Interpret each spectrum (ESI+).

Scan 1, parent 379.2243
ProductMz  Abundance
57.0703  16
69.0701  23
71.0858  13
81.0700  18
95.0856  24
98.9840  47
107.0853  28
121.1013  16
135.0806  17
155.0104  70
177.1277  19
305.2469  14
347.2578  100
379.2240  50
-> Best ion formula, uncertain: C23H32NaO3+. Another ion of the same compound would help confirm this. (p = 0.70). RT 448 s.
Assigned peaks: 379.2240: precursor; 177.1277: C12H17O+; 135.0806: C9H11O+; 121.1013: C9H13+; 107.0853: C8H11+; 95.0856: C7H11+; 81.0700: C6H9+; 71.0858: C5H11+; 69.0701: C5H9+; 57.0703: C4H9+

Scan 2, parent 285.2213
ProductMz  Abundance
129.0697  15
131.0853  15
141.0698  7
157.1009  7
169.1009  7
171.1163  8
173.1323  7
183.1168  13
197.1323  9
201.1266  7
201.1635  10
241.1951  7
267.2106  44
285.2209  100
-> Tentatively the lipid FA 20:5 (C20H30O2, [M+H-H2O]+). (p = 0.51). RT 448 s.
Assigned peaks: 285.2209: precursor; 267.2106: C20H27+ (H2O lost); 241.1951: C18H25+ (C2H4O lost); 201.1635: C15H21+ (C5H8O lost); 201.1266: C14H17O+ (C6H12 lost); 197.1323: C15H17+ (C5H12O lost); 183.1168: C14H15+; 173.1323: C13H17+; 171.1163: C13H15+; 169.1009: C13H13+; 157.1009: C12H13+; 141.0698: C11H9+; 131.0853: C10H11+; 129.0697: C10H9+

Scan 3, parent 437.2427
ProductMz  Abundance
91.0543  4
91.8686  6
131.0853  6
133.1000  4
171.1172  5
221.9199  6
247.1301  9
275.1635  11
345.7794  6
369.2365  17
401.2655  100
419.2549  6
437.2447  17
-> Losses from the precursor: HCl to 401.2655. Small ions: 171.1172 C13H15+, 131.0853 C10H11+. RT 449 s.

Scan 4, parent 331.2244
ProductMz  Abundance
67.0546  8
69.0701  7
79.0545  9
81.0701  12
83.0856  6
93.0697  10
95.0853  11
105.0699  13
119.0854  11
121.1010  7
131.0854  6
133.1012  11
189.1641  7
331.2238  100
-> Best ion formula, uncertain: C19H32NaO3+. (p = 0.69). RT 452 s.
Ranked candidates for C19H32O3 [M+Na]+: 4% CC12CCC3C(C(O)CC4CC(O)CCC43C)C1CCC2O; 4% Androstane-3,11,17-triol #, CC12CC(O)C3C(CCC4CC(O)CCC43C)C1CCC2O; 3% Androstanetriol, CC12CCCC1C1CC(O)C3(O)CC(O)CCC3(C)C1CC2; 3% 5alpha-androstane-3beta,6alpha,17beta-triol, CC12CCC3C(CC(O)C4CC(O)CCC43C)C1CCC2O; 86% none of these
Assigned peaks: 331.2238: precursor; 189.1641: C14H21+; 133.1012: C10H13+; 131.0854: C10H11+; 121.1010: C9H13+; 119.0854: C9H11+; 105.0699: C8H9+; 95.0853: C7H11+; 93.0697: C7H9+; 83.0856: C6H11+; 81.0701: C6H9+; 79.0545: C6H7+; 69.0701: C5H9+; 67.0546: C5H7+

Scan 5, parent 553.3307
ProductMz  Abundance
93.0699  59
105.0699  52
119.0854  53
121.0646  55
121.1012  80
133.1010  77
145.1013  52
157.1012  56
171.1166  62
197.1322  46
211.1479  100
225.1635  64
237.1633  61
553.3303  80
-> Ranked ion formulas (unconfirmed): C37H45O4+ (score 0.78, explains 100%). The first would be C37H44O4 as [M+H]+. If C37H45O4+: fragment formulas: 237.1633 C18H21+, 225.1635 C17H21+, 211.1479 C16H19+, 197.1322 C15H17+, 171.1166 C13H15+, 157.1012 C12H13+, 145.1013 C11H13+, 133.1010 C10H13+, 121.1012 C9H13+, 121.0646 C8H9O+, 119.0854 C9H11+, 105.0699 C8H9+, 93.0699 C7H9+. RT 452 s.

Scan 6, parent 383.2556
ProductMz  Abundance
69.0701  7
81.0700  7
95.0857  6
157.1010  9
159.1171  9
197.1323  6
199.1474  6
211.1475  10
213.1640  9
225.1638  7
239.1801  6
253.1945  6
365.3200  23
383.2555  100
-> The ion is C23H36NaO3+. Another ion of the same compound would help confirm this. (p = 0.91). RT 454 s.
Assigned peaks: 383.2555: precursor; 253.1945: C19H25+; 239.1801: C18H23+; 225.1638: C17H21+; 213.1640: C16H21+; 211.1475: C16H19+; 199.1474: C15H19+; 197.1323: C15H17+; 159.1171: C12H15+; 157.1010: C12H13+; 95.0857: C7H11+; 81.0700: C6H9+; 69.0701: C5H9+

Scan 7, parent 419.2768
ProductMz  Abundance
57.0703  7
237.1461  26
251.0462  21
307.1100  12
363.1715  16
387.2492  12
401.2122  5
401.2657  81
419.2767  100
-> Ion C23H40NaO5+, likely [M+Na]+ of C23H40O5; structure open. Likely class: Fatty Acyls. (p = 0.83). RT 455 s.
Ranked candidates for C23H40O5 [M+Na]+: 9% CCCCC(O)C(C)(C)C=CC1C(O)CC(=O)C1CCCCCCC(=O)OC; 9% CCCCC(C)CC(O)C=CC1C(O)CC(=O)C1CCCCCCC(=O)OC; 7% CCCCC(O)(CC)CC=CC1C(O)CC(=O)C1CCCCCCC(=O)OC; 75% none of these
Assigned peaks: 419.2767: precursor; 401.2657: C23H38NaO4+ (H2O lost); 237.1461: C12H22NaO3+; 57.0703: C4H9+

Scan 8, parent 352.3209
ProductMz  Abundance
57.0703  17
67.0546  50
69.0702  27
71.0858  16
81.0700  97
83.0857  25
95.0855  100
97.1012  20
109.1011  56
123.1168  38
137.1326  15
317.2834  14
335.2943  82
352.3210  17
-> Tentatively the lipid FA 22:3 (C22H38O2, [M+NH4]+). (p = 0.54). RT 455 s.
Assigned peaks: 352.3210: precursor; 335.2943: C22H39O2+ (NH3 lost); 317.2834: C22H37O+ (H2O + NH3 lost); 137.1326: C10H17+; 123.1168: C9H15+; 109.1011: C8H13+; 97.1012: C7H13+; 95.0855: C7H11+; 83.0857: C6H11+; 81.0700: C6H9+; 71.0858: C5H11+; 69.0702: C5H9+; 67.0546: C5H7+; 57.0703: C4H9+

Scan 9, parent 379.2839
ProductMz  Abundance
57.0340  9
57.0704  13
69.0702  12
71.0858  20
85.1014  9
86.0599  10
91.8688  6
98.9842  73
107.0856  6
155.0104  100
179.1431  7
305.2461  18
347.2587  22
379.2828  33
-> The ion is C23H39O4+. This scan alone may not settle the call. Some main peaks are unassigned, so the spectrum may be mixed. RT 456 s.

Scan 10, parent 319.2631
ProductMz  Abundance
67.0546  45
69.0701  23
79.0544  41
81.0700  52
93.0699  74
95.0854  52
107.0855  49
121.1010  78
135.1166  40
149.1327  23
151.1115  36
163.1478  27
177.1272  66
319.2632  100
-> Tentatively the lipid FA 20:3;O methyl ester (C21H36O3, [M+H-H2O]+). (p = 0.71). RT 457 s.
Assigned peaks: 319.2632: precursor; 177.1272: C12H17O+; 163.1478: C12H19+; 151.1115: C10H15O+; 149.1327: C11H17+; 135.1166: C10H15+; 121.1010: C9H13+; 107.0855: C8H11+; 95.0854: C7H11+; 93.0699: C7H9+; 81.0700: C6H9+; 79.0544: C6H7+; 69.0701: C5H9+; 67.0546: C5H7+

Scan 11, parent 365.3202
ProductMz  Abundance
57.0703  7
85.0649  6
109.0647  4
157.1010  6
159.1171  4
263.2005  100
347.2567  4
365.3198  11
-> Best ion formula, uncertain: C27H41+. This scan alone may not settle the call. Some main peaks are unassigned, so the spectrum may be mixed. RT 458 s.

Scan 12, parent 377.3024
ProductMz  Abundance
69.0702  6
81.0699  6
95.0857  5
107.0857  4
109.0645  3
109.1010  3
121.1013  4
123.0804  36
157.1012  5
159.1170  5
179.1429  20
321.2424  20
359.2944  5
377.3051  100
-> Small ions: 159.1170 C12H15+, 157.1012 C12H13+, 123.0804 C8H11O+, 121.1013 C9H13+, 109.1010 C8H13+, 109.0645 C7H9O+, 107.0857 C8H11+, 95.0857 C7H11+, 81.0699 C6H9+, 69.0702 C5H9+. RT 459 s.

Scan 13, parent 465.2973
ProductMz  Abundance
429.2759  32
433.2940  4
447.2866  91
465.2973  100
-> Best ion formula, uncertain: C28H42NaO4+. (p = 0.72). RT 460 s.
Assigned peaks: 465.2973: precursor; 447.2866: C28H40NaO3+ (H2O lost)

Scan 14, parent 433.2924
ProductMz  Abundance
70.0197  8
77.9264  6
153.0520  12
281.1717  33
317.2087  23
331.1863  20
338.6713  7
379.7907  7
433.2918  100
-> Best ion formula, uncertain: C24H42NaO5+. (p = 0.50). RT 463 s.
Assigned peaks: 433.2918: precursor; 317.2087: C18H30NaO3+; 281.1717: C14H26NaO4+; 153.0520: C6H10NaO3+

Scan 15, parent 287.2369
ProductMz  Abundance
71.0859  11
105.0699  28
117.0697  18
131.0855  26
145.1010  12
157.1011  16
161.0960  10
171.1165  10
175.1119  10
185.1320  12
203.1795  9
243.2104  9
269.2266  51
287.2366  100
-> Ion C20H31O+, likely [M+H-H2O]+ of C20H32O2; structure open. (p = 0.86). RT 471 s.
Assigned peaks: 287.2366: precursor; 269.2266: C20H29+ (H2O lost); 243.2104: C18H27+ (C2H4O lost); 203.1795: C15H23+ (C5H8O lost); 185.1320: C14H17+; 175.1119: C12H15O+; 171.1165: C13H15+; 161.0960: C11H13O+; 157.1011: C12H13+; 145.1010: C11H13+; 131.0855: C10H11+; 117.0697: C9H9+; 105.0699: C8H9+; 71.0859: C5H11+

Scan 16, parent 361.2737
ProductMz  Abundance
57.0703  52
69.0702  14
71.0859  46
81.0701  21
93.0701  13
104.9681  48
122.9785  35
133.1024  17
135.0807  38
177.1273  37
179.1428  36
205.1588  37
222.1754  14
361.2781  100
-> Best ion formula, uncertain: C23H37O3+. (p = 0.83). RT 473 s.
Assigned peaks: 205.1588: C14H21O+; 179.1428: C12H19O+; 177.1273: C12H17O+; 135.0807: C9H11O+; 93.0701: C7H9+; 81.0701: C6H9+; 71.0859: C5H11+; 69.0702: C5H9+; 57.0703: C4H9+

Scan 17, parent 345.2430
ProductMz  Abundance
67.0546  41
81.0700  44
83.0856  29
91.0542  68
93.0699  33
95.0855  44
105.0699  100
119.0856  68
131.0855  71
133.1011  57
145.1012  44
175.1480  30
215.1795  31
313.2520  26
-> Ranked ion formulas (unconfirmed): C22H33O3+ (score 0.65, explains 100%). If C22H33O3+: main product ions: 215.1795 C16H23+, 175.1480 C13H19+, 145.1012 C11H13+, 133.1011 C10H13+, 131.0855 C10H11+, 119.0856 C9H11+, 105.0699 C8H9+, 95.0855 C7H11+, 93.0699 C7H9+, 91.0542 C7H7+, 83.0856 C6H11+, 81.0700 C6H9+, 67.0546 C5H7+. RT 476 s.

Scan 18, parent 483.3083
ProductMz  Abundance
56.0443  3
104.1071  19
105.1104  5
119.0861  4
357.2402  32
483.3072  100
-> Best ion formula, uncertain: C28H44NaO5+. Another ion of the same compound would help confirm this. (p = 0.53). RT 478 s.
Assigned peaks: 483.3072: precursor; 357.2402: C21H34NaO3+; 119.0861: C9H11+

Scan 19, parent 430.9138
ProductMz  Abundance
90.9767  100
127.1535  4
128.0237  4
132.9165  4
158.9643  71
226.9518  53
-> Likely salt cluster ion: C6H6O12Na7+. (p = 0.84). RT 483 s.

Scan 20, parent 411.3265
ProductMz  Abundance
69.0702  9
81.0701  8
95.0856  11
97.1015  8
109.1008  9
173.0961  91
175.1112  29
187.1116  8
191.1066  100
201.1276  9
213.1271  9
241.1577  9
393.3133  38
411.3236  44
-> The ion is C28H43O2+. Likely class: Steroids and steroid derivatives. (p = 1.00). RT 484 s.
Ranked candidates: 26% Ergosterol peroxide, CC(C)C(C)C=CC(C)C1CCC2C1(C)CCC1C23C=CC2(CC(O)CCC12C)OO3 as [M+H-H2O]+; 12% C=C(CCC(C)C1CCC2C3=C(CCC21C)C1(C)CCC(O)CC1=CC3=O)C(C)C as [M+H]+ (in silico); 62% none of these
Assigned peaks: 411.3236: precursor; 213.1271: C15H17O+; 201.1276: C14H17O+; 191.1066: C12H15O2+; 187.1116: C13H15O+; 175.1112: C12H15O+; 173.0961: C12H13O+; 109.1008: C8H13+; 97.1015: C7H13+; 95.0856: C7H11+; 81.0701: C6H9+; 69.0702: C5H9+

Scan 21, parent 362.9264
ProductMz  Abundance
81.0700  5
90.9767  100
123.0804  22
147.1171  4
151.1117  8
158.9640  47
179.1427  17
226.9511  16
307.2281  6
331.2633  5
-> Likely inorganic or metal-containing ion. (p = 0.80). RT 484 s.

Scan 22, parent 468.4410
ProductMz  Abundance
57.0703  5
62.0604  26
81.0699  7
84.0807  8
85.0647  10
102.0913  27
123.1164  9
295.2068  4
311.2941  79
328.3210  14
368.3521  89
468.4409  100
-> [M+H]+ of C29H57NO3; probably CCCCCCCCCCCCCCCCCC(=O)OCCN1C(C)(C)CC(O)CC1(C)C or a near isomer. Likely class: Fatty Acyls. (p = 0.72). RT 487 s.
Ranked candidates for C29H57NO3 [M+H]+: 72% CCCCCCCCCCCCCCCCCC(=O)OCCN1C(C)(C)CC(O)CC1(C)C; 28% none of these
Assigned peaks: 468.4409: precursor; 368.3521: C23H46NO2+; 328.3210: C20H42NO2+; 311.2941: C20H39O2+; 123.1164: C9H15+; 102.0913: C5H12NO+; 85.0647: C5H9O+; 84.0807: C5H10N+; 81.0699: C6H9+; 62.0604: C2H8NO+; 57.0703: C4H9+

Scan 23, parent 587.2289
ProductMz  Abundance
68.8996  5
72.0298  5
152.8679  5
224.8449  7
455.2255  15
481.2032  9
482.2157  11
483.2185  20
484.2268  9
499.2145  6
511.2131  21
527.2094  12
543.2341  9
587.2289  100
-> Ion C35H31N4O5+, likely [M+H]+ of C35H30N4O5; structure open. Likely class: Tetrapyrroles and derivatives. (p = 0.72). RT 497 s.
Ranked candidates for C35H30N4O5 [M+H]+: 30% C=CC1=C(C)c2cc3[nH]c(c(C=CC(=O)O)c3C)c3c4nc(cc5[nH]c(cc1n2)c(C)c5C=C)C(C)=C4C(=O)C3C(=O)OC; 70% none of these
Assigned peaks: 587.2289: precursor; 511.2131: C33H27N4O2+ (C2H4O3 lost); 499.2145: C34H29NO3+•; 484.2268: C34H30NO2+; 483.2185: C32H27N4O+; 481.2032: C32H25N4O+; 455.2255: C33H29NO+•

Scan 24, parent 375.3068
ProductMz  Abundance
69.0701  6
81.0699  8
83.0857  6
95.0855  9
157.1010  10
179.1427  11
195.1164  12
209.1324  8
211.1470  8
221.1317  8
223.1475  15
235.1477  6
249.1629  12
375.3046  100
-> Small ions: 157.1010 C12H13+, 95.0855 C7H11+, 83.0857 C6H11+, 81.0699 C6H9+, 69.0701 C5H9+. RT 499 s.

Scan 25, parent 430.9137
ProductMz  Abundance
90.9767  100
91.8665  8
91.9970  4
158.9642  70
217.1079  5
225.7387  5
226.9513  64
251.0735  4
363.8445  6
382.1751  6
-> Likely salt cluster ion: C6H6O12Na7+. (p = 0.84). RT 505 s.

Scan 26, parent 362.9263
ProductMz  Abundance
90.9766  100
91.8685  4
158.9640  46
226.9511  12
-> Likely salt cluster ion: C5H5O10Na6+. (p = 0.94). RT 507 s.

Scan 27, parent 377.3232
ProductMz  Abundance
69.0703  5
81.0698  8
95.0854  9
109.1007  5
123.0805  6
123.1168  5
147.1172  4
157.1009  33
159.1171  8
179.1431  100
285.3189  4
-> Small ions: 159.1171 C12H15+, 157.1009 C12H13+, 123.1168 C9H15+, 123.0805 C8H11O+, 109.1007 C8H13+, 95.0854 C7H11+, 81.0698 C6H9+, 69.0703 C5H9+. RT 511 s.

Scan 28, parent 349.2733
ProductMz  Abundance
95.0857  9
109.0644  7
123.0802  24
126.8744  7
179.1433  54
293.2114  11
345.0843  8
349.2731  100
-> [M+H]+ of C22H36O3; a weak lead is 12,15-Epoxy-13,14-dimethyleicosa-10,12,14-trienoic acid, CCCCCc1oc(C=CCCCCCCCCC(=O)O)c(C)c1C or something close to it. (p = 0.50). RT 513 s.
Ranked candidates for C22H36O3 [M+H]+: 38% 12,15-Epoxy-13,14-dimethyleicosa-10,12,14-trienoic acid, CCCCCc1oc(C=CCCCCCCCCC(=O)O)c(C)c1C; 62% none of these
Assigned peaks: 349.2731: precursor; 293.2114: C18H29O3+ (C4H8 lost); 179.1433: C12H19O+; 123.0802: C8H11O+; 109.0644: C7H9O+; 95.0857: C7H11+

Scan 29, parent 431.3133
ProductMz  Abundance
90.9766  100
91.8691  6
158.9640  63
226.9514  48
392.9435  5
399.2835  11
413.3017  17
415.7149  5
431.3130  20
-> The ion is C25H44NaO4+. Another ion of the same compound would help confirm this. Some main peaks are unassigned, so the spectrum may be mixed. RT 514 s.

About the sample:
Source given for the study: environmental samples
MS platform: Q Exactive
This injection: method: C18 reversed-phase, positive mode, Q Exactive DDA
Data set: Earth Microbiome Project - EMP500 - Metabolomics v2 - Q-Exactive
